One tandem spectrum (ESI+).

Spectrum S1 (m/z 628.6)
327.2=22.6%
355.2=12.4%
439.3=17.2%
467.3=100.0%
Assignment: Tentative composition C37H74NO6+. This scan alone may not settle the call. Eluted at 18.1 min.

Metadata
Species: Mus musculus
MS platform: LTQ-FT Thermo Scientific
Study design: Lipid droplets were isolated from hepatocytes of mice that were fed normal chow, fasted, or fed a high-fat diet. Lipidomic profiles of triacylglycerols and phospholipids were compared to see how nutritional stress changes the lipid droplet lipidome.
Sample metadata: genotype: wild type; treatment: fed normal chow diet; method: phospholipid positive mode LC-MS, FT-ICR; material: hepatocyte lipid droplets
Dataset: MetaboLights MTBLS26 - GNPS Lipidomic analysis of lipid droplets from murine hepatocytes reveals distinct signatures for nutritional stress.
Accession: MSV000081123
